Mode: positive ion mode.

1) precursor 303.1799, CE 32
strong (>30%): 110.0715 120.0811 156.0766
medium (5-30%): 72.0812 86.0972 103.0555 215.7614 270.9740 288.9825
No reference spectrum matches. No formula scored well. Fragments with one fitting formula: 156.0766 C6H10N3O2+, 120.0811 C8H10N+, 110.0715 C5H8N3+, 72.0812 C4H10N+. Possible markers: 120.0811 (phenylalanine immonium), 110.0715 (histidine immonium). Retention time: 4.9 min.

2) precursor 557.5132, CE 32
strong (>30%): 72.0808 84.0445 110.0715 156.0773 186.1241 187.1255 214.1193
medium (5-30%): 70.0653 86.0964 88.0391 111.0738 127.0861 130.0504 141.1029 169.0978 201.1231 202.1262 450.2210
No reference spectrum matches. No formula scored well. Fragments with one fitting formula: 169.0978 C8H13N2O2+, 141.1029 C7H13N2O+, 130.0504 C5H8NO3+, 110.0715 C5H8N3+, 88.0391 C3H6NO2+, 86.0964 C5H12N+, 84.0445 C4H6NO+, 72.0808 C4H10N+, 70.0653 C4H8N+. Possible markers: 110.0715 (histidine immonium), 86.0964 (leucine or isoleucine immonium), 84.0445 (glutamate or glutamine fragment). The spectrum may be mixed. Retention time: 4.9 min.

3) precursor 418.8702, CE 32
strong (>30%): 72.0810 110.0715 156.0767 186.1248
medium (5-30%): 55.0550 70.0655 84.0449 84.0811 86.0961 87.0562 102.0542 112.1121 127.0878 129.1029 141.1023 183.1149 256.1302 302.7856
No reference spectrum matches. No formula scored well. Fragments with one fitting formula: 156.0767 C6H10N3O2+, 141.1023 C7H13N2O+, 129.1029 C6H13N2O+, 112.1121 C7H14N+, 110.0715 C5H8N3+, 86.0961 C5H12N+, 84.0811 C5H10N+, 84.0449 C4H6NO+, 72.0810 C4H10N+, 70.0655 C4H8N+. Possible markers: 110.0715 (histidine immonium), 84.0811 (lysine or pipecolate immonium), 84.0449 (glutamate or glutamine fragment). The spectrum may be mixed. Retention time: 4.9 min.

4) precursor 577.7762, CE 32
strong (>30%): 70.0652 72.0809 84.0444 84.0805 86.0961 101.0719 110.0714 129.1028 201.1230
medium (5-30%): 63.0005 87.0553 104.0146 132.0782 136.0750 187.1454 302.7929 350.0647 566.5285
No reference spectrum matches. No formula scored well. Fragments with one fitting formula: 129.1028 C6H13N2O+, 110.0714 C5H8N3+, 87.0553 C3H7N2O+, 86.0961 C5H12N+, 84.0805 C5H10N+, 84.0444 C4H6NO+, 72.0809 C4H10N+, 70.0652 C4H8N+. Possible markers: 110.0714 (histidine immonium), 86.0961 (leucine or isoleucine immonium), 84.0805 (lysine or pipecolate immonium). The spectrum may be mixed. Retention time: 4.9 min.

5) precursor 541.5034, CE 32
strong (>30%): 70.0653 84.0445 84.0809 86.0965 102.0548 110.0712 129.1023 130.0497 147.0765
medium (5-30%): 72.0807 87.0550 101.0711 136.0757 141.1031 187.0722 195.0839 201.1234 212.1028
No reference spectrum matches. No formula scored well. Fragments with one fitting formula: 147.0765 C5H11N2O3+, 136.0757 C8H10NO+, 130.0497 C5H8NO3+, 129.1023 C6H13N2O+, 110.0712 C5H8N3+, 102.0548 C4H8NO2+, 101.0711 C4H9N2O+, 87.0550 C3H7N2O+, 86.0965 C5H12N+, 84.0809 C5H10N+, 84.0445 C4H6NO+, 72.0807 C4H10N+, 70.0653 C4H8N+. Possible markers: 110.0712 (histidine immonium), 86.0965 (leucine or isoleucine immonium), 84.0809 (lysine or pipecolate immonium). The spectrum may be mixed. Retention time: 5.0 min.

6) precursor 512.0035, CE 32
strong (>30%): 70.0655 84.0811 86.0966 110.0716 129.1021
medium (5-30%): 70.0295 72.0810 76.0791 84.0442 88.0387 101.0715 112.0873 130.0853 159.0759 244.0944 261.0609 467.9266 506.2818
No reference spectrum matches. No formula scored well. Fragments with one fitting formula: 159.0759 C6H11N2O3+, 129.1021 C6H13N2O+, 112.0873 C5H10N3+, 110.0716 C5H8N3+, 101.0715 C4H9N2O+, 86.0966 C5H12N+, 84.0811 C5H10N+, 84.0442 C4H6NO+, 72.0810 C4H10N+, 70.0655 C4H8N+. Possible markers: 110.0716 (histidine immonium), 86.0966 (leucine or isoleucine immonium), 84.0811 (lysine or pipecolate immonium). Retention time: 5.0 min.

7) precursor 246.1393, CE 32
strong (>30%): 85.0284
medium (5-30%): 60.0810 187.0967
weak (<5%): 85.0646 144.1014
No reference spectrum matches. No formula scored well. The spectrum may be mixed. Retention time: 5.1 min.

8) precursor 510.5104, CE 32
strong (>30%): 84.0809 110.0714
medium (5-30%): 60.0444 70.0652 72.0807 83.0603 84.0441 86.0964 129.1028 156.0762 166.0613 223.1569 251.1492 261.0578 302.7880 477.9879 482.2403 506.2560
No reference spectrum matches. Tentative formulas, best first: C30H64N5O+, score 0.13. Fragments with one fitting formula: 129.1028 C6H13N2O+, 110.0714 C5H8N3+, 86.0964 C5H12N+, 84.0809 C5H10N+, 84.0441 C4H6NO+, 83.0603 C4H7N2+, 72.0807 C4H10N+, 70.0652 C4H8N+, 60.0444 C2H6NO+. Possible markers: 110.0714 (histidine immonium), 86.0964 (leucine or isoleucine immonium), 84.0809 (lysine or pipecolate immonium). The spectrum may be mixed. Retention time: 5.1 min.

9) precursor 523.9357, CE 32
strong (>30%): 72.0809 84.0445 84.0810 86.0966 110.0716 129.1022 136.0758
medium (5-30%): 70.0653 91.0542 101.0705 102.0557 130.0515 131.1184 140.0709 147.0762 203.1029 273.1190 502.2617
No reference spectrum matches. No formula scored well. Fragments with one fitting formula: 147.0762 C5H11N2O3+, 140.0709 C7H10NO2+, 136.0758 C8H10NO+, 131.1184 C6H15N2O+, 129.1022 C6H13N2O+, 110.0716 C5H8N3+, 102.0557 C4H8NO2+, 101.0705 C4H9N2O+, 91.0542 C7H7+, 86.0966 C5H12N+, 84.0810 C5H10N+, 84.0445 C4H6NO+, 72.0809 C4H10N+, 70.0653 C4H8N+. Possible markers: 136.0758 (tyrosine immonium), 110.0716 (histidine immonium), 86.0966 (leucine or isoleucine immonium). The spectrum may be mixed. Retention time: 5.1 min.

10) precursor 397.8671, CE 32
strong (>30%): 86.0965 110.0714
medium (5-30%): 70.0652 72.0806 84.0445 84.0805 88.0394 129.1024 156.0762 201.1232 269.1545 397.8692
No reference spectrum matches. No formula scored well. Fragments with one fitting formula: 129.1024 C6H13N2O+, 110.0714 C5H8N3+, 88.0394 C3H6NO2+, 86.0965 C5H12N+, 84.0805 C5H10N+, 84.0445 C4H6NO+, 72.0806 C4H10N+, 70.0652 C4H8N+. Possible markers: 110.0714 (histidine immonium), 86.0965 (leucine or isoleucine immonium), 84.0805 (lysine or pipecolate immonium). The spectrum may be mixed. Retention time: 5.1 min.

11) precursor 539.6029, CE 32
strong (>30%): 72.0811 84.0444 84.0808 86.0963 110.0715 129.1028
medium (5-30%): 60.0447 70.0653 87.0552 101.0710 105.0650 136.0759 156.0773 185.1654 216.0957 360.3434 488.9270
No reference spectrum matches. No formula scored well. Fragments with one fitting formula: 136.0759 C8H10NO+, 129.1028 C6H13N2O+, 110.0715 C5H8N3+, 101.0710 C4H9N2O+, 87.0552 C3H7N2O+, 86.0963 C5H12N+, 84.0808 C5H10N+, 84.0444 C4H6NO+, 72.0811 C4H10N+, 70.0653 C4H8N+, 60.0447 C2H6NO+. Possible markers: 136.0759 (tyrosine immonium), 110.0715 (histidine immonium), 86.0963 (leucine or isoleucine immonium). The spectrum may be mixed. Retention time: 5.1 min.

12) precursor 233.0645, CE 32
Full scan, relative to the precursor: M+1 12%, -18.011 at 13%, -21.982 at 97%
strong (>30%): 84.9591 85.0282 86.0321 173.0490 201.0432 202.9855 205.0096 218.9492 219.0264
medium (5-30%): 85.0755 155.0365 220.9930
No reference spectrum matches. No formula scored well. Fragments with one fitting formula: 85.0755 C4H9N2+, 85.0282 C4H5O2+. Retention time: 5.2 min.

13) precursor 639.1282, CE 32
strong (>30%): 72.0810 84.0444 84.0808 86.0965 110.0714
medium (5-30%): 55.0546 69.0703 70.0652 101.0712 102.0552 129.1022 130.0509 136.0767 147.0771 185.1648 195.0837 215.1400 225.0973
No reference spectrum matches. No formula scored well. Fragments with one fitting formula: 147.0771 C5H11N2O3+, 129.1022 C6H13N2O+, 110.0714 C5H8N3+, 102.0552 C4H8NO2+, 101.0712 C4H9N2O+, 86.0965 C5H12N+, 84.0808 C5H10N+, 84.0444 C4H6NO+, 72.0810 C4H10N+, 70.0652 C4H8N+, 69.0703 C5H9+, 55.0546 C4H7+. Possible markers: 110.0714 (histidine immonium), 86.0965 (leucine or isoleucine immonium), 84.0808 (lysine or pipecolate immonium). The spectrum may be mixed. Retention time: 5.2 min.

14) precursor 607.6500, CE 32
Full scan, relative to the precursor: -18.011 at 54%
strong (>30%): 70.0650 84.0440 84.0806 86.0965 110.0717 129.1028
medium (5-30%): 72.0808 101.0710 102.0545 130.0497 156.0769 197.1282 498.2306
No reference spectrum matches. No formula scored well. Fragments with one fitting formula: 156.0769 C6H10N3O2+, 130.0497 C5H8NO3+, 129.1028 C6H13N2O+, 110.0717 C5H8N3+, 102.0545 C4H8NO2+, 101.0710 C4H9N2O+, 86.0965 C5H12N+, 84.0806 C5H10N+, 84.0440 C4H6NO+, 72.0808 C4H10N+, 70.0650 C4H8N+. Possible markers: 110.0717 (histidine immonium), 86.0965 (leucine or isoleucine immonium), 84.0806 (lysine or pipecolate immonium). Retention time: 5.2 min.

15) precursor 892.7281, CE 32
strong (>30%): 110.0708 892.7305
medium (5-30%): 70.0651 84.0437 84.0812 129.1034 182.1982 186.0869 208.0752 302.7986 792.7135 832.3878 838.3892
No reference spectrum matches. No formula scored well. Fragments with one fitting formula: 110.0708 C5H8N3+, 84.0812 C5H10N+, 70.0651 C4H8N+. Possible markers: 110.0708 (histidine immonium), 84.0812 (lysine or pipecolate immonium), 70.0651 (proline immonium). Retention time: 5.3 min.

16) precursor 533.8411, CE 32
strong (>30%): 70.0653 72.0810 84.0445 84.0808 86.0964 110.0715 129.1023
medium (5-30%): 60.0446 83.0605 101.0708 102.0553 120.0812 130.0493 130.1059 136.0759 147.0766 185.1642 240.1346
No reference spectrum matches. No formula scored well. Fragments with one fitting formula: 147.0766 C5H11N2O3+, 136.0759 C8H10NO+, 129.1023 C6H13N2O+, 120.0812 C8H10N+, 110.0715 C5H8N3+, 102.0553 C4H8NO2+, 101.0708 C4H9N2O+, 86.0964 C5H12N+, 84.0808 C5H10N+, 84.0445 C4H6NO+, 83.0605 C4H7N2+, 72.0810 C4H10N+, 70.0653 C4H8N+, 60.0446 C2H6NO+. Possible markers: 136.0759 (tyrosine immonium), 120.0812 (phenylalanine immonium), 110.0715 (histidine immonium). The spectrum may be mixed. Retention time: 5.3 min.

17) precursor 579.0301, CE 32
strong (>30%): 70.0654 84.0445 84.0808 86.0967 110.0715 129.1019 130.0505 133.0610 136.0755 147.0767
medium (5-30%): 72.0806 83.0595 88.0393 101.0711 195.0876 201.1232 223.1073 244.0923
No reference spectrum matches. No formula scored well. Fragments with one fitting formula: 147.0767 C5H11N2O3+, 136.0755 C8H10NO+, 130.0505 C5H8NO3+, 110.0715 C5H8N3+, 101.0711 C4H9N2O+, 88.0393 C3H6NO2+, 86.0967 C5H12N+, 84.0808 C5H10N+, 84.0445 C4H6NO+, 72.0806 C4H10N+, 70.0654 C4H8N+. Possible markers: 136.0755 (tyrosine immonium), 110.0715 (histidine immonium), 86.0967 (leucine or isoleucine immonium). The spectrum may be mixed. Retention time: 5.3 min.

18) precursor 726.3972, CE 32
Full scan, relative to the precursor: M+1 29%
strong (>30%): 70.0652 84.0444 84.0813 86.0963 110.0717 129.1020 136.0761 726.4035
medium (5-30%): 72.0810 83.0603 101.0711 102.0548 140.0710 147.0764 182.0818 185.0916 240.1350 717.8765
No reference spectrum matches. No formula scored well. Fragments with one fitting formula: 147.0764 C5H11N2O3+, 140.0710 C7H10NO2+, 136.0761 C8H10NO+, 129.1020 C6H13N2O+, 110.0717 C5H8N3+, 102.0548 C4H8NO2+, 101.0711 C4H9N2O+, 86.0963 C5H12N+, 84.0813 C5H10N+, 84.0444 C4H6NO+, 83.0603 C4H7N2+, 72.0810 C4H10N+, 70.0652 C4H8N+. Possible markers: 136.0761 (tyrosine immonium), 110.0717 (histidine immonium), 86.0963 (leucine or isoleucine immonium). Retention time: 5.3 min.

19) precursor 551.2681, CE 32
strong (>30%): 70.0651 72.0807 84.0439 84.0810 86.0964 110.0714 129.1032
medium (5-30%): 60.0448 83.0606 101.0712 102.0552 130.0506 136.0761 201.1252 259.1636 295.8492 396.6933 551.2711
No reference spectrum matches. No formula scored well. Fragments with one fitting formula: 136.0761 C8H10NO+, 130.0506 C5H8NO3+, 110.0714 C5H8N3+, 102.0552 C4H8NO2+, 101.0712 C4H9N2O+, 86.0964 C5H12N+, 84.0810 C5H10N+, 84.0439 C4H6NO+, 83.0606 C4H7N2+, 72.0807 C4H10N+, 70.0651 C4H8N+, 60.0448 C2H6NO+. Possible markers: 136.0761 (tyrosine immonium), 110.0714 (histidine immonium), 86.0964 (leucine or isoleucine immonium). The spectrum may be mixed. Retention time: 5.3 min.

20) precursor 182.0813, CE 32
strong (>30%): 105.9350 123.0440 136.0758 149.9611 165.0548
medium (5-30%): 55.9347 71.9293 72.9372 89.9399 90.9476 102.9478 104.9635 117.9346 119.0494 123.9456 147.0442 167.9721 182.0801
Tyrosine, NC(Cc1ccc(O)cc1)C(=O)O; C9H11NO3, [M+H]+. No standard was run. Some main peaks are unassigned, so the spectrum may be mixed. The spectrum may be mixed. Retention time: 5.3 min.

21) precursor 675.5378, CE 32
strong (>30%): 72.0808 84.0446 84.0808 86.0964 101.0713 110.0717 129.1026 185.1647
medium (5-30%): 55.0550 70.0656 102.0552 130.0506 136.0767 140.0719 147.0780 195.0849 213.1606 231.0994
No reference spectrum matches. No formula scored well. Fragments with one fitting formula: 130.0506 C5H8NO3+, 129.1026 C6H13N2O+, 110.0717 C5H8N3+, 102.0552 C4H8NO2+, 101.0713 C4H9N2O+, 86.0964 C5H12N+, 84.0808 C5H10N+, 84.0446 C4H6NO+, 72.0808 C4H10N+, 70.0656 C4H8N+. Possible markers: 110.0717 (histidine immonium), 86.0964 (leucine or isoleucine immonium), 84.0808 (lysine or pipecolate immonium). The spectrum may be mixed. Retention time: 5.4 min.

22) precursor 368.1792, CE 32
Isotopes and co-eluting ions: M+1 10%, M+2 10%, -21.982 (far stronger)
strong (>30%): 269.1110 [C10H18N2NaO5+ (loss of C5H9NO)] 368.1794 [C15H27N3NaO6+ precursor]
medium (5-30%): 110.0712 [C5H8N3+] 170.0425 [C5H9NNaO4+ (loss of C10H18N2O2)] 180.0274 [C6H7NNaO4+ (loss of C9H20N2O2)] 234.0732 251.0977
weak (<5%): 84.0805 [C5H10N+] 128.9176 140.0689 152.0301 302.7855
Best ion formula, uncertain: C15H27N3NaO6+. Retention time: 5.4 min.
Chance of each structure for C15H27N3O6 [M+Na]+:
- 20% Asp-Ile-Val, CCC(C)C(NC(=O)C(N)CC(=O)O)C(=O)NC(C(=O)O)C(C)C
- 14% Asp-Leu-Val, CC(C)CC(NC(=O)C(N)CC(=O)O)C(=O)NC(C(=O)O)C(C)C
- 10% Val-Glu-Val, CC(C)C(N)C(=O)NC(CCC(=O)O)C(=O)NC(C(=O)O)C(C)C
- 56% something else

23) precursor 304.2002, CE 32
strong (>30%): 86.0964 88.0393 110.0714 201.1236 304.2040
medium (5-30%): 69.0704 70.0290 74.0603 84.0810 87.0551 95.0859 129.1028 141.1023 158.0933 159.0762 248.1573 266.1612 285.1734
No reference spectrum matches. No formula scored well. Fragments with one fitting formula: 141.1023 C7H13N2O+, 129.1028 C6H13N2O+, 110.0714 C5H8N3+, 95.0859 C7H11+, 88.0393 C3H6NO2+, 87.0551 C3H7N2O+, 86.0964 C5H12N+, 84.0810 C5H10N+, 74.0603 C3H8NO+, 70.0290 C3H4NO+, 69.0704 C5H9+. Possible markers: 110.0714 (histidine immonium), 86.0964 (leucine or isoleucine immonium), 84.0810 (lysine or pipecolate immonium). The spectrum may be mixed. Retention time: 5.4 min.

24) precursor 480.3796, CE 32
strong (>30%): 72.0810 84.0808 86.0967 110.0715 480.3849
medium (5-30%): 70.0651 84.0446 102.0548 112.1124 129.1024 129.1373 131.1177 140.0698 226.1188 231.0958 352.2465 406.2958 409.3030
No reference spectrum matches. Tentative formulas, best first: C27H50N3O4+, score 0.55. The first would be C27H49N3O4 as [M+H]+. If C27H50N3O4+: peaks explained: 406.2958 C24H40NO4+, 226.1188 C10H16N3O3+, 140.0698 C7H10NO2+, 131.1177 C6H15N2O+, 129.1024 C6H13N2O+, 112.1124 C7H14N+, 110.0715 C5H8N3+, 102.0548 C4H8NO2+, 86.0967 C5H12N+, 84.0808 C5H10N+, 84.0446 C4H6NO+, 72.0810 C4H10N+, 70.0651 C4H8N+. The spectrum may be mixed. Retention time: 5.4 min.

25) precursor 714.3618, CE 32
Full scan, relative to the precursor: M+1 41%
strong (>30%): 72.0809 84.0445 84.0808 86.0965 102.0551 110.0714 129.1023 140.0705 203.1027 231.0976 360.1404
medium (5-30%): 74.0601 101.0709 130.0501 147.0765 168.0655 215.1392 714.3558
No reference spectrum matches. No formula scored well. Fragments with one fitting formula: 168.0655 C8H10NO3+, 147.0765 C5H11N2O3+, 140.0705 C7H10NO2+, 130.0501 C5H8NO3+, 129.1023 C6H13N2O+, 110.0714 C5H8N3+, 102.0551 C4H8NO2+, 101.0709 C4H9N2O+, 86.0965 C5H12N+, 84.0808 C5H10N+, 84.0445 C4H6NO+, 74.0601 C3H8NO+, 72.0809 C4H10N+. Possible markers: 110.0714 (histidine immonium), 86.0965 (leucine or isoleucine immonium), 84.0808 (lysine or pipecolate immonium). Retention time: 5.4 min.

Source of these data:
Sample origin: Homo sapiens
Acquired on: Thermo Q Exactive HF-X Orbitrap
Study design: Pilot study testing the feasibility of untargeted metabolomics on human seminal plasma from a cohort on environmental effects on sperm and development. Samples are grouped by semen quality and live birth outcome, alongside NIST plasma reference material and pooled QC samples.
Run details: birth outcome: Not-live birth; clinical group: normal semen quality; material: seminal plasma; chromatography: Reversed phase; Acquity UPLC HSS T3 C18 (100 x 2.1mm, 1.8um)
Study: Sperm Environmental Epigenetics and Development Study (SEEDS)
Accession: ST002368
